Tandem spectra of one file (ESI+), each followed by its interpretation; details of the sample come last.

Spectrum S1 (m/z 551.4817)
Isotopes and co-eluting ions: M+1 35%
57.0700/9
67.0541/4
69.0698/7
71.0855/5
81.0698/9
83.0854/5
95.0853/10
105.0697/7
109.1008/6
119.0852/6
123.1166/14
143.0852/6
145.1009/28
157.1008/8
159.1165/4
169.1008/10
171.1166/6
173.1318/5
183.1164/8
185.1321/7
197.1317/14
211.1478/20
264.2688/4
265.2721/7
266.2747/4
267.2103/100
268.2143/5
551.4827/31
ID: Ion formula probably C38H63O2+. Eluted at 9.1 min. CE 32.
Candidates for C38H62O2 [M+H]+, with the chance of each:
- CCCCCCCCCCCCCCCCCC(=O)OCC=C(C)C=CC=C(C)C=CC1=C(C)C=CCC1(C)C (in silico) 18%
- not listed 82%

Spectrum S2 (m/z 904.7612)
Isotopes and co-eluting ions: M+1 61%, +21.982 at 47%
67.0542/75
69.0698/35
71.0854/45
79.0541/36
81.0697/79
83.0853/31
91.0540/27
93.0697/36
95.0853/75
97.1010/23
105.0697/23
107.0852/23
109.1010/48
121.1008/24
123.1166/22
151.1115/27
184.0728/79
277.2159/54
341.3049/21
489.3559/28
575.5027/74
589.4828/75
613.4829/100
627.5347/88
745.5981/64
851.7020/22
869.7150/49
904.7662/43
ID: Fragments with one fitting formula: 109.1010 C8H13+, 95.0853 C7H11+, 93.0697 C7H9+, 81.0697 C6H9+, 79.0541 C6H7+, 71.0854 C5H11+, 69.0698 C5H9+, 67.0542 C5H7+. Formula: undetermined. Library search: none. Eluted at 9.1 min. CE 32.

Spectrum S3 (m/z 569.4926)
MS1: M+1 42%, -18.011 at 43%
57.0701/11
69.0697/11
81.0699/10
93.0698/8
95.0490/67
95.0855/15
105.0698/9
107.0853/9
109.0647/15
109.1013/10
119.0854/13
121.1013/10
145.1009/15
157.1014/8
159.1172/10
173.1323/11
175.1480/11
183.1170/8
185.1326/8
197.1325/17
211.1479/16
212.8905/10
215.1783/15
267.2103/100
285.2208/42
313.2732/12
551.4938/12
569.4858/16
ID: Fragment formulas: 285.2208 C20H29O+, 267.2103 C20H27+, 197.1325 C15H17+, 95.0490 C6H7O+. Ion formula probably C38H65O3+. Eluted at 9.2 min. CE 32.

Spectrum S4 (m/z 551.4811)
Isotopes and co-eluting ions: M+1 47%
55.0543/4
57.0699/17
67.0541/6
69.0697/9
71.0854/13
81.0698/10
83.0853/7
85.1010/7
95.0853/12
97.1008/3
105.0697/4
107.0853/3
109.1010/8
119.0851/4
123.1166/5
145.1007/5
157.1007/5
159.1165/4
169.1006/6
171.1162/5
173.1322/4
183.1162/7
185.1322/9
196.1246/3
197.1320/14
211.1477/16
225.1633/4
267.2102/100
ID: Assigned ions: 267.2102 C20H27+, 211.1477 C16H19+, 57.0699 C4H9+. Ion formula probably C38H63O2+. Eluted at 9.2 min. CE 32.
Candidates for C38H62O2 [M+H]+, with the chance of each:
- CCCCCCCCCCCCCCCCCC(=O)OCC=C(C)C=CC=C(C)C=CC1=C(C)C=CCC1(C)C (in silico) 18%
- not listed 82%

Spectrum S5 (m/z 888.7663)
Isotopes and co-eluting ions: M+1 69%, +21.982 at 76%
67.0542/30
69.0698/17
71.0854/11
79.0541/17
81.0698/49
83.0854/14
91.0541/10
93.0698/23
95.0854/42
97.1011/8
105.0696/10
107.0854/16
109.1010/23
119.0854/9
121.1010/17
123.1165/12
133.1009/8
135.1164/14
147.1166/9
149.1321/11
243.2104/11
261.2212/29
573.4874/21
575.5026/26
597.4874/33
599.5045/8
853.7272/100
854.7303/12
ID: Mass differences fit H2O + NH3 to 853.7272. Fragment formulas: 853.7272 C55H97O6+, 95.0854 C7H11+, 81.0698 C6H9+. Ion formula probably C55H102NO7+. Eluted at 9.3 min. CE 32.

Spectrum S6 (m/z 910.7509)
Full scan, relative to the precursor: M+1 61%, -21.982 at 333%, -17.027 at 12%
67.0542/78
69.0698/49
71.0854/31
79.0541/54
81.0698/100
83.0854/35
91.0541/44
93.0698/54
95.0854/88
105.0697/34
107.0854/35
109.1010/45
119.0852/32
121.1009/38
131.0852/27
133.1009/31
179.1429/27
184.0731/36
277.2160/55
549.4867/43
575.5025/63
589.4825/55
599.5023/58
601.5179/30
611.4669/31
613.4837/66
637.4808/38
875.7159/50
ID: Mass differences fit H2O + NH3 to 875.7159. Fragments with one fitting formula: 109.1010 C8H13+, 95.0854 C7H11+, 93.0698 C7H9+, 91.0541 C7H7+, 81.0698 C6H9+, 79.0541 C6H7+, 69.0698 C5H9+, 67.0542 C5H7+. Possible markers: 91.0541 (benzyl or tropylium). Formula: undetermined. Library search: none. Eluted at 9.3 min. CE 32.

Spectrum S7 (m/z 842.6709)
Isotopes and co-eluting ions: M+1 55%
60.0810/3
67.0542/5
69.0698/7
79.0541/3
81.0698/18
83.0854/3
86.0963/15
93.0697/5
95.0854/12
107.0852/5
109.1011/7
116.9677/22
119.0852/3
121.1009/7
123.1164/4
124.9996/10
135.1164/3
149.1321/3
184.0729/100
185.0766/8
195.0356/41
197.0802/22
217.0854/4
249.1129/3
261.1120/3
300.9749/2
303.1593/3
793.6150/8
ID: Fragments with one fitting formula: 109.1011 C8H13+, 107.0852 C8H11+, 95.0854 C7H11+, 86.0963 C5H12N+, 81.0698 C6H9+, 69.0698 C5H9+. Formula: undetermined. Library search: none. Eluted at 9.4 min. CE 32.

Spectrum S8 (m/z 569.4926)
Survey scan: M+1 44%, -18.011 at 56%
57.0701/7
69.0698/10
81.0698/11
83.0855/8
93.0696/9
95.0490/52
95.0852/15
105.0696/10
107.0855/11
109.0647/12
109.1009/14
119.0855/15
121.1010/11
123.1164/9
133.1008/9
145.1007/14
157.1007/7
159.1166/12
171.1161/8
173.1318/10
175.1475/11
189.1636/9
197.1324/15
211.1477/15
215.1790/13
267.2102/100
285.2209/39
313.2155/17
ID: Main product ions: 313.2155 C21H29O2+, 285.2209 C20H29O+, 267.2102 C20H27+, 119.0855 C9H11+, 95.0852 C7H11+, 95.0490 C6H7O+. Ion formula probably C38H65O3+. Eluted at 9.7 min. CE 32.

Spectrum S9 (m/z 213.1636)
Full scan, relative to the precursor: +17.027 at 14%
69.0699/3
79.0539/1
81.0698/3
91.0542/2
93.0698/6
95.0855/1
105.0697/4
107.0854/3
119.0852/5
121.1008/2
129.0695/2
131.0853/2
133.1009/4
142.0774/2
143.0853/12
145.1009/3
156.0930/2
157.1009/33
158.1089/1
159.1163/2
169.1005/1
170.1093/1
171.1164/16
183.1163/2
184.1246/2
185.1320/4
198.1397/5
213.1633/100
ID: Mass differences fit C2H4 to 185.1320, C3H6 to 171.1164, C4H8 to 157.1009. Ion formula probably C16H21+. Possibly formed in the source. Eluted at 9.7 min. CE 32.

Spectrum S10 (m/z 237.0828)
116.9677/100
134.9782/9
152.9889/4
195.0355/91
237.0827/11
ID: Probably not a sample metabolite as such: calcium adduct ion, CaC8H21O3S+. The spectrum may be mixed. Eluted at 9.8 min. CE 32.

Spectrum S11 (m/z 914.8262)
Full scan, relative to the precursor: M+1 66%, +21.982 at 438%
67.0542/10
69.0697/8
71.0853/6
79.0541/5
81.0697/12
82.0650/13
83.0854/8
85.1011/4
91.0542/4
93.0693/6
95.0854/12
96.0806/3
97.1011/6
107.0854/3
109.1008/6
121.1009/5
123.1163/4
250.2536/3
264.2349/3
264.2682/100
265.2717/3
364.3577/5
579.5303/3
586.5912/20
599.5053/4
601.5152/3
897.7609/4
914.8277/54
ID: Fragments with one fitting formula: 109.1008 C8H13+, 95.0854 C7H11+, 93.0693 C7H9+, 83.0854 C6H11+, 82.0650 C5H8N+, 81.0697 C6H9+, 69.0697 C5H9+, 67.0542 C5H7+. Formula: undetermined. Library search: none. Eluted at 10.0 min. CE 32.

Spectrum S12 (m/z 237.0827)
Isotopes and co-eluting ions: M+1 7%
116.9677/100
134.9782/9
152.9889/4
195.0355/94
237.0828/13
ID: Probably not a sample metabolite as such: calcium adduct ion, CaC8H21O3S+. Eluted at 10.0 min. CE 32.

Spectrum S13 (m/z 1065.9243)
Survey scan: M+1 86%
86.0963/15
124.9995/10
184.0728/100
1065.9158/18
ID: Fragments: 184.0728 C5H15NO4P+, 124.9995 C2H6O4P+, 86.0963 C5H12N+. [M+H]+ of C64H125N2O7P; a weak lead is CCCCCCCCC=CCCCCCCCCCCCCCC(=O)NC(COP(=O)(O)OCC[N+](C)(C)C)C(C=CCCCCCCCCCCCC)OC(=O)CCCCCCCCCCCCCCCCC or something close to it. Eluted at 10.0 min. CE 32.

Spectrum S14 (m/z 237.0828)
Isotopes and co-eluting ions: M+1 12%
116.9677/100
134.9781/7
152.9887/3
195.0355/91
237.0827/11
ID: Probably not a sample metabolite as such: calcium adduct ion, CaC8H21O3S+. Eluted at 10.1 min. CE 32.

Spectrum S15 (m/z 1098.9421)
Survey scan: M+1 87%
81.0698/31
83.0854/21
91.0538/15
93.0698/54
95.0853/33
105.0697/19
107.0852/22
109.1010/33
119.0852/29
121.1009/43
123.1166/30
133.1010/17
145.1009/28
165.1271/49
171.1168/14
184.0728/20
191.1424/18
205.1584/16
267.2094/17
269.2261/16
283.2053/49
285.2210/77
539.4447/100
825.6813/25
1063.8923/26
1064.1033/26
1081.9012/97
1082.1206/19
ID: Fragments with one fitting formula: 145.1009 C11H13+, 119.0852 C9H11+, 109.1010 C8H13+, 107.0852 C8H11+, 95.0853 C7H11+, 93.0698 C7H9+, 83.0854 C6H11+, 81.0698 C6H9+. Formula: undetermined. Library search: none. Eluted at 10.2 min. CE 32.

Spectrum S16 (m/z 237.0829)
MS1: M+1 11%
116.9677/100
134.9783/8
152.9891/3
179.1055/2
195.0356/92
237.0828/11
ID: Probably not a sample metabolite as such: calcium adduct ion, CaC8H21O3S+. Eluted at 10.3 min. CE 32.

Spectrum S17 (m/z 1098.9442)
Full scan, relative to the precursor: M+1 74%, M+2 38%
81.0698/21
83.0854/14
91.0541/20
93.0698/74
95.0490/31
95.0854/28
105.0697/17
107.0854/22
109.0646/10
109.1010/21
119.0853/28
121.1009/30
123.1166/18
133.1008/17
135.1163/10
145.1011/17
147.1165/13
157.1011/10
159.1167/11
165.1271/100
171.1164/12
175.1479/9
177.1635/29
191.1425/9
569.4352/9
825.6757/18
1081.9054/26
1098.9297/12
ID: Fragments with one fitting formula: 119.0853 C9H11+, 109.1010 C8H13+, 107.0854 C8H11+, 105.0697 C8H9+, 95.0854 C7H11+, 93.0698 C7H9+, 91.0541 C7H7+, 81.0698 C6H9+. Possible markers: 91.0541 (benzyl or tropylium). Formula: undetermined. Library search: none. Eluted at 10.3 min. CE 32.

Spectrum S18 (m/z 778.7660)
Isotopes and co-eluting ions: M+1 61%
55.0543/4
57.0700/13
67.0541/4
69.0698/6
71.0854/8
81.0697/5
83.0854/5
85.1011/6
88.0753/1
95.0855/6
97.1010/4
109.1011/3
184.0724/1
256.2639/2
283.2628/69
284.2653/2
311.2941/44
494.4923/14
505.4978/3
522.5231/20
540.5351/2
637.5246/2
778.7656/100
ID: Peaks explained: 522.5231 C34H68NO2+, 494.4923 C32H64NO2+, 311.2941 C20H39O2+, 283.2628 C18H35O2+, 71.0854 C5H11+, 57.0700 C4H9+. Ion formula probably C50H100NO4+. Eluted at 10.3 min. CE 32.

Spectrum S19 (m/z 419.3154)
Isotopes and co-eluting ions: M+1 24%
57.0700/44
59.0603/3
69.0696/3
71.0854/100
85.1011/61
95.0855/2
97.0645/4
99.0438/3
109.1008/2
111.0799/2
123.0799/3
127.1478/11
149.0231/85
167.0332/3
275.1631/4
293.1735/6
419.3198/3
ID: Fragments: 149.0231 C8H5O3+, 85.1011 C6H13+, 71.0854 C5H11+, 57.0700 C4H9+. C26H43O4+; most likely C26H42O4 as [M+H]+. No structure assigned. Eluted at 10.4 min. CE 32.
Candidates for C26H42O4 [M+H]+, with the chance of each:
- Diisononyl phthalate, CC(C)CCCCCCOC(=O)c1ccccc1C(=O)OCCCCCCC(C)C 30%
- Bis(3,5,5-trimethylhexyl) phthalate, CC(CCOC(=O)c1ccccc1C(=O)OCCC(C)CC(C)(C)C)CC(C)(C)C 5%
- bis(2,4-dimethylheptyl) benzene-1,2-dicarboxylate, CCCC(C)CC(C)COC(=O)c1ccccc1C(=O)OCC(C)CC(C)CCC 3%
- not listed 62%

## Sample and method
Organism: Mus musculus
MS platform: Thermo Q Exactive HF hybrid Orbitrap
Medium: standard chow diet
Material: liver
Data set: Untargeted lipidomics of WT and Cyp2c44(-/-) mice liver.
